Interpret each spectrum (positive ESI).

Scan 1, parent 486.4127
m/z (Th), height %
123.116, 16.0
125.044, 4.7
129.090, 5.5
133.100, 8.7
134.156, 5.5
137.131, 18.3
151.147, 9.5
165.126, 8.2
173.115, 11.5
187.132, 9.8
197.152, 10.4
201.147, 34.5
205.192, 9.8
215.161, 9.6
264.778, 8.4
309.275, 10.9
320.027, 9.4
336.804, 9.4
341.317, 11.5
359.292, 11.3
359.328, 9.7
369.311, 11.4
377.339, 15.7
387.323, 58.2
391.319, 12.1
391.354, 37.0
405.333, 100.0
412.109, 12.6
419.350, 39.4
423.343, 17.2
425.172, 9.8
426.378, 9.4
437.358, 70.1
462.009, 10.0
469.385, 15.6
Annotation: Best ion formula, uncertain: C28H56NO5+. Observed at 11.7 min.
Peak formulas, by exact mass: 123.116: C9H15+ | 125.044: C3H9O5+ | 129.090: C7H13O2+ | 133.100: C10H13+ | 137.131: C10H17+ | 151.147: C11H19+ | 165.126: C11H17O+ | 173.115: C9H17O3+ | 187.132: C10H19O3+ | 197.152: C12H21O2+ | 201.147: C11H21O3+ | 309.275: C20H37O2+ (loss of C8H19NO3) | 341.317: C25H41+ (loss of C3H15NO5) | 359.328: C25H43O+ (loss of C3H13NO4) | 377.339: C25H45O2+ (loss of C3H11NO3) | 387.323: C26H43O2+ (loss of C2H13NO3) | 391.354: C26H47O2+ (loss of C2H9NO3) | 405.333: C26H45O3+ (loss of C2H11NO2) | 419.350: C27H47O3+ (loss of CH9NO2) | 423.343: C26H47O4+ (loss of C2H9NO) | 437.358: C27H49O4+ (loss of CH7NO) | 469.385: C28H53O5+ (loss of NH3)

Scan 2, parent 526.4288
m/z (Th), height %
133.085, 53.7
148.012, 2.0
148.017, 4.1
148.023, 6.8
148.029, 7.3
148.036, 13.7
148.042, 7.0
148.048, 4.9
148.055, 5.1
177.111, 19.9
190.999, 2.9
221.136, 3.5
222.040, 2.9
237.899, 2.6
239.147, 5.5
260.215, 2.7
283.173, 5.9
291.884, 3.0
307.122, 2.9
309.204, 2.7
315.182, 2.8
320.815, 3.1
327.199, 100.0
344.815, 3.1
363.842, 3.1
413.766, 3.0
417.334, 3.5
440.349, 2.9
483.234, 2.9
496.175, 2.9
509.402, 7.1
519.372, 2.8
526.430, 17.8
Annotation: Best ion formula, uncertain: C27H60NO8+. The call may need more than this one scan. Observed at 11.7 min.
Peak formulas, by exact mass: 239.147: C10H23O6+ | 283.173: C12H27O7+ | 327.199: C14H31O8+ (loss of C13H29N) | 526.430: precursor

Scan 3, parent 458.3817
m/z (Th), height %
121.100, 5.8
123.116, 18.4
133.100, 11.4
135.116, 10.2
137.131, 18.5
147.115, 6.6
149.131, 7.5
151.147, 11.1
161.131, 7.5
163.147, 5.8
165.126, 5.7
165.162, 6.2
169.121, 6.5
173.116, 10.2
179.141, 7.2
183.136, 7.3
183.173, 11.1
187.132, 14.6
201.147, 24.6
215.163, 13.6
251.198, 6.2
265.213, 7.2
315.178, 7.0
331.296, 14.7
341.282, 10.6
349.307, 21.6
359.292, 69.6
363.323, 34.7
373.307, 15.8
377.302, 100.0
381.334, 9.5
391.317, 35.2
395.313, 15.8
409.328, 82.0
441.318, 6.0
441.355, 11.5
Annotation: C26H52NO5+; most likely C26H48O5 as [M+NH4]+. No structure assigned. Observed at 11.2 min.
Peak formulas, by exact mass: 121.100: C9H13+ | 123.116: C9H15+ | 133.100: C10H13+ | 135.116: C10H15+ | 137.131: C10H17+ | 147.115: C11H15+ | 149.131: C11H17+ | 151.147: C11H19+ | 161.131: C12H17+ | 163.147: C12H19+ | 165.126: C11H17O+ | 165.162: C12H21+ | 169.121: C10H17O2+ | 173.116: C9H17O3+ | 179.141: C12H19O+ | 183.136: C11H19O2+ | 183.173: C12H23O+ | 187.132: C10H19O3+ | 201.147: C11H21O3+ | 215.163: C12H23O3+ | 251.198: C16H27O2+ | 331.296: C23H39O+ (loss of C3H13NO4) | 341.282: C24H37O+ (loss of C2H15NO4) | 349.307: C23H41O2+ (loss of C3H11NO3) | 359.292: C24H39O2+ (loss of C2H13NO3) | 363.323: C24H43O2+ (loss of C2H9NO3) | 373.307: C25H41O2+ (loss of CH11NO3) | 377.302: C24H41O3+ (loss of C2H11NO2) | 381.334: C24H45O3+ (loss of C2H7NO2) | 391.317: C25H43O3+ (loss of CH9NO2) | 395.313: C24H43O4+ (loss of C2H9NO) | 409.328: C25H45O4+ (loss of CH7NO) | 441.355: C26H49O5+ (loss of NH3)

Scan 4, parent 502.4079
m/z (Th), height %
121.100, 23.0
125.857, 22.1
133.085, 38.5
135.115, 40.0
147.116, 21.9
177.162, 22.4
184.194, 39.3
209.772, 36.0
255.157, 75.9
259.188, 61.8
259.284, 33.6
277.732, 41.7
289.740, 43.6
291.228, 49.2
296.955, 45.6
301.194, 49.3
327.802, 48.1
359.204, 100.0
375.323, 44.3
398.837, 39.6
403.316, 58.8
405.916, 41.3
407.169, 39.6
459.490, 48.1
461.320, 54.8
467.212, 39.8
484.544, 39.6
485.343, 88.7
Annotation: By mass alone: 147.116 C11H15+, 135.115 C10H15+, 133.085 C6H13O3+, 121.100 C9H13+. Commonly read as 133.085 (polyethylene glycol unit), though other structures fit. Formula: undetermined. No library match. Observed at 11.4 min.

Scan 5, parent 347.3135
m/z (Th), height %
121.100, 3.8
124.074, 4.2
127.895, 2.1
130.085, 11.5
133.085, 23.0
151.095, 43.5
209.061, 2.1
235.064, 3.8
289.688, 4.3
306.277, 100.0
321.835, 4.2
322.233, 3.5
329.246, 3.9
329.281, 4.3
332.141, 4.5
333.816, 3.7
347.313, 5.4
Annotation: The ion is C20H43O4+. This ion alone may not settle the call. Observed at 11.2 min.

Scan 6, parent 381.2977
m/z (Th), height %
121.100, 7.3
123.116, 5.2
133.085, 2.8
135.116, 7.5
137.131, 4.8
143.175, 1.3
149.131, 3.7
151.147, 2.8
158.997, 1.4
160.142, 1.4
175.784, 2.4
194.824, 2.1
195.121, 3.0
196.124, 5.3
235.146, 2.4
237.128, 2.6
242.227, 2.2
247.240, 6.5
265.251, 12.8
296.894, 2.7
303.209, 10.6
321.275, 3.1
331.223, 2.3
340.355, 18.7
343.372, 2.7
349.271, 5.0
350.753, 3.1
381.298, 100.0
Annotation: Best ion formula, uncertain: C23H41O4+. Observed at 11.1 min.
Peak formulas, by exact mass: 121.100: C9H13+ | 123.116: C9H15+ | 135.116: C10H15+ | 137.131: C10H17+ | 149.131: C11H17+ | 151.147: C11H19+ | 247.240: C18H31+ (loss of C5H10O4) | 265.251: C18H33O+ (loss of C5H8O3) | 321.275: C21H37O2+ (loss of C2H4O2) | 349.271: C22H37O3+ (loss of CH4O) | 381.298: precursor

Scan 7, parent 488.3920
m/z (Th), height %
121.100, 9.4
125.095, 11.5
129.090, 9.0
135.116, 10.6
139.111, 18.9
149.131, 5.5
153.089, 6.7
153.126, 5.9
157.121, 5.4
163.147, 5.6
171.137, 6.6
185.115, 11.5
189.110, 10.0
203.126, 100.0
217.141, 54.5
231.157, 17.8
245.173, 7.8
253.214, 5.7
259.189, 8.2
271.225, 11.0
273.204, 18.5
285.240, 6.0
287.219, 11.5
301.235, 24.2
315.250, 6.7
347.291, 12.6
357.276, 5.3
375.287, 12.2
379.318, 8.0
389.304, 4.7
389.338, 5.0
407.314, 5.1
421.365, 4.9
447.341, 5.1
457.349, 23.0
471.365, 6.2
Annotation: C27H54NO6+; most likely C27H50O6 as [M+NH4]+. No structure assigned. Observed at 11.6 min.
Peak formulas, by exact mass: 121.100: C9H13+ | 125.095: C8H13O+ | 129.090: C7H13O2+ | 135.116: C10H15+ | 139.111: C9H15O+ | 149.131: C11H17+ | 153.089: C9H13O2+ | 153.126: C10H17O+ | 157.121: C9H17O2+ | 163.147: C12H19+ | 171.137: C10H19O2+ | 185.115: C10H17O3+ | 189.110: C9H17O4+ | 203.126: C10H19O4+ | 217.141: C11H21O4+ | 231.157: C12H23O4+ | 245.173: C13H25O4+ | 253.214: C16H29O2+ | 259.189: C14H27O4+ | 271.225: C16H31O3+ | 273.204: C15H29O4+ | 285.240: C17H33O3+ | 287.219: C16H31O4+ | 301.235: C17H33O4+ (loss of C10H21NO2) | 315.250: C18H35O4+ (loss of C9H19NO2) | 357.276: C24H37O2+ (loss of C3H17NO4) | 375.287: C24H39O3+ (loss of C3H15NO3) | 379.318: C24H43O3+ (loss of C3H11NO3) | 389.338: C26H45O2+ (loss of CH9NO4) | 457.349: C26H49O6+ (loss of CH5N) | 471.365: C27H51O6+ (loss of NH3)

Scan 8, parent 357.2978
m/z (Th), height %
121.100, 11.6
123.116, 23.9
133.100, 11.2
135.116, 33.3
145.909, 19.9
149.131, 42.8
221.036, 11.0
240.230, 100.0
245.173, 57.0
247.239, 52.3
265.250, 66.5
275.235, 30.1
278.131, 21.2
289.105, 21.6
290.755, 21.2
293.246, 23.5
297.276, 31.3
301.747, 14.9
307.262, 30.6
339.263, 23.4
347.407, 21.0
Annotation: Best ion formula, uncertain: C21H41O4+. Observed at 11.4 min.
Peak formulas, by exact mass: 121.100: C9H13+ | 123.116: C9H15+ | 133.100: C10H13+ | 135.116: C10H15+ | 149.131: C11H17+ | 245.173: C13H25O4+ (loss of C8H16) | 247.239: C18H31+ (loss of C3H10O4) | 265.250: C18H33O+ (loss of C3H8O3) | 275.235: C19H31O+ (loss of C2H10O3) | 293.246: C19H33O2+ (loss of C2H8O2) | 297.276: C19H37O2+ (loss of C2H4O2)

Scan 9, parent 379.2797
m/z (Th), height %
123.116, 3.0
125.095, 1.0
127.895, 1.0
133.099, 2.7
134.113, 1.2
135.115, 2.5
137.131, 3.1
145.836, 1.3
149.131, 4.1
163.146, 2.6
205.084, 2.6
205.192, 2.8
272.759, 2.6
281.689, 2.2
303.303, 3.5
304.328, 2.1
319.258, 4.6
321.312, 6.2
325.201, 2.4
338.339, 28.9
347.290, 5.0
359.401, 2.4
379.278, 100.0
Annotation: Neutral losses: C2H4O2 to 319.258. By mass alone: 163.146 C12H19+, 137.131 C10H17+, 135.115 C10H15+, 123.116 C9H15+. Formula: undetermined. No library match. Observed at 11.4 min.

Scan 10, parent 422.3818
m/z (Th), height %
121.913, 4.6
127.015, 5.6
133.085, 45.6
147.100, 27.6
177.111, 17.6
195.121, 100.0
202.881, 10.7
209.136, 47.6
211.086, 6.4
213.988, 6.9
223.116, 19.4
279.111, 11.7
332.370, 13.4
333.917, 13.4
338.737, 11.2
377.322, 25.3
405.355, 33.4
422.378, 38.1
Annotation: Neutral losses: NH3 to 405.355, C2H7N to 377.322. By mass alone: 147.100 C7H15O3+, 133.085 C6H13O3+. Commonly read as 133.085 (polyethylene glycol unit), though other structures fit. Formula: undetermined. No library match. Observed at 11.6 min.

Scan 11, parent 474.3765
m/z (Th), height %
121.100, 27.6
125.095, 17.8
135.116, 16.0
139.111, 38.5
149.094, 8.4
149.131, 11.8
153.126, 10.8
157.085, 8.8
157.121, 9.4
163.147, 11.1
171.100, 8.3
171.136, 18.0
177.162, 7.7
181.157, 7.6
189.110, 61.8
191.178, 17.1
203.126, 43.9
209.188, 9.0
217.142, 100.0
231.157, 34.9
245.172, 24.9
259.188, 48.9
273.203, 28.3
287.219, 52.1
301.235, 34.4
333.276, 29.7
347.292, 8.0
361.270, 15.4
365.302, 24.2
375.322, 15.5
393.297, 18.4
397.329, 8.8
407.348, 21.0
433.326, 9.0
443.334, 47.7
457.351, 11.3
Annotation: C26H52NO6+; most likely C26H48O6 as [M+NH4]+. No structure assigned. Observed at 11.3 min.
Peak formulas, by exact mass: 121.100: C9H13+ | 125.095: C8H13O+ | 135.116: C10H15+ | 139.111: C9H15O+ | 149.094: C10H13O+ | 149.131: C11H17+ | 153.126: C10H17O+ | 157.085: C8H13O3+ | 157.121: C9H17O2+ | 163.147: C12H19+ | 171.100: C9H15O3+ | 171.136: C10H19O2+ | 177.162: C13H21+ | 181.157: C12H21O+ | 189.110: C9H17O4+ | 191.178: C14H23+ | 203.126: C10H19O4+ | 209.188: C14H25O+ | 217.142: C11H21O4+ | 231.157: C12H23O4+ | 245.172: C13H25O4+ | 259.188: C14H27O4+ | 273.203: C15H29O4+ | 287.219: C16H31O4+ (loss of C10H21NO2) | 301.235: C17H33O4+ (loss of C9H19NO2) | 347.292: C23H39O2+ (loss of C3H13NO4) | 361.270: C23H37O3+ (loss of C3H15NO3) | 365.302: C23H41O3+ (loss of C3H11NO3) | 375.322: C25H43O2+ (loss of CH9NO4) | 393.297: C24H41O4+ (loss of C2H11NO2) | 443.334: C25H47O6+ (loss of CH5N)

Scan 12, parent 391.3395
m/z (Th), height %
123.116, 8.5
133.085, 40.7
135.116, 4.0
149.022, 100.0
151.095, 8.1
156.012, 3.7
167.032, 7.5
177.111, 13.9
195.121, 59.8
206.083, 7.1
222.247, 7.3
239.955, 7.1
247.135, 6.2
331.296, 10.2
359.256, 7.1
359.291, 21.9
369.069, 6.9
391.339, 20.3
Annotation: C22H47O5+; most likely C22H46O5 as [M+H]+. No structure assigned. Observed at 11.2 min.

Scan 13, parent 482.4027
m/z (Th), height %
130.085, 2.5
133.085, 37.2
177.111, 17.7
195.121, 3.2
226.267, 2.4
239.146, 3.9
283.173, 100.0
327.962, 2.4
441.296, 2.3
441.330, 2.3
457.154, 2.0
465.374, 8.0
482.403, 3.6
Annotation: C25H56NO7+; most likely C25H52O7 as [M+NH4]+. No structure assigned. Observed at 11.5 min.
Ranked candidates for C25H52O7 [M+NH4]+: 24% CCCCCCCCCCCCCOCCOCCOCCOCCOCCOCCO | 8% CCCCCCCCCCCC(C)OCCOCCOCCOCCOCCOCCO (in silico) | 68% something else
Peak formulas, by exact mass: 283.173: C12H27O7+ (loss of C13H29N) | 465.374: C25H53O7+ (loss of NH3) | 482.403: precursor

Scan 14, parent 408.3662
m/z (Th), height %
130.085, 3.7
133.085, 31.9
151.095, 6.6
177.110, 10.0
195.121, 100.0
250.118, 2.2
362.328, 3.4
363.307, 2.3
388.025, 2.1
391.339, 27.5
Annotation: C22H50NO5+; most likely C22H46O5 as [M+NH4]+. No structure assigned. Class: Organooxygen compounds. Observed at 11.2 min.
Ranked candidates for C22H46O5 [M+NH4]+: 47% 2-[2-[2-(2-tetradecoxyethoxy)ethoxy]ethoxy]ethanol, CCCCCCCCCCCCCCOCCOCCOCCOCCO | 3% CCCCCCCCCCC(C)CCOCCOCCOCCOCCO (in silico) | 50% something else
Peak formulas, by exact mass: 151.095: C6H15O4+ | 195.121: C8H19O5+ | 391.339: C22H47O5+ (loss of NH3)

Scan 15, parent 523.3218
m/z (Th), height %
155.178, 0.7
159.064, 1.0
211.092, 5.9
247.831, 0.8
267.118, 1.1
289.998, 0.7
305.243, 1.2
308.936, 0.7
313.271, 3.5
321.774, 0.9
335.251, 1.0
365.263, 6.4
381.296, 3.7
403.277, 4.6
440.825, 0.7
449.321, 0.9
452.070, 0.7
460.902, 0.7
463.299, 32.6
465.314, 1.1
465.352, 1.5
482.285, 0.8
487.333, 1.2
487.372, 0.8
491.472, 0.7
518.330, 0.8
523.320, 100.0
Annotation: C27H48NaO8+; most likely C27H48O8 as [M+Na]+. No structure assigned. Observed at 11.2 min.
Ranked candidates for C27H48O8 [M+Na]+: 30% 2,3-diacetyloxypropyl 12-acetyloxyoctadecanoate, CCCCCCC(CCCCCCCCCCC(=O)OCC(COC(C)=O)OC(C)=O)OC(C)=O | 13% 1,3-diacetyloxypropan-2-yl 12-acetyloxyoctadecanoate, CCCCCCC(CCCCCCCCCCC(=O)OC(COC(C)=O)COC(C)=O)OC(C)=O | 10% CCCCCCCC(CCCCCCCCCC(=O)OCC(COC(C)=O)OC(C)=O)OC(C)=O | 5% 2,3-diacetyloxypropyl 10-acetyloxyoctadecanoate, CCCCCCCCC(CCCCCCCCC(=O)OCC(COC(C)=O)OC(C)=O)OC(C)=O | 4% 2,3-diacetyloxypropyl 3-acetyloxyoctadecanoate, CCCCCCCCCCCCCCCC(CC(=O)OCC(COC(C)=O)OC(C)=O)OC(C)=O | 38% something else
Peak formulas, by exact mass: 211.092: C9H16NaO4+ | 313.271: C19H37O3+ | 365.263: C20H38NaO4+ (loss of C7H10O4) | 381.296: C23H41O4+ (loss of C4H7NaO4) | 403.277: C23H40NaO4+ (loss of C4H8O4) | 463.299: C25H44NaO6+ (loss of C2H4O2) | 523.320: precursor

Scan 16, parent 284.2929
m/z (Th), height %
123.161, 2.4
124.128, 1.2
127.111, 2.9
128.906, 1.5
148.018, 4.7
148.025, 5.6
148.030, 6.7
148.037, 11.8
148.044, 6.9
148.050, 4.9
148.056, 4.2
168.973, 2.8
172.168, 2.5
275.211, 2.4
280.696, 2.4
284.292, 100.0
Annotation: Best ion formula, uncertain: C18H38NO+. Observed at 11.5 min.

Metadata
Mass spectrometer: Orbitrap Fusion
Study design: Interlaboratory comparison of LC-MS profiling of marine dissolved organic matter and algal extracts. Samples include algal extract alone, a marine DOM matrix, and mixtures of algal extract with the matrix at different proportions.
Preparation in this study: Positive mode LC-MS/MS on an Orbitrap Fusion; MS2 acquisition.
Sample: method: positive mode, MS2, Orbitrap Fusion
Study: DOM Interlab-LCMS 2021 - lab20
Tags: Marine DOM, algal extracts, interlab study
MassIVE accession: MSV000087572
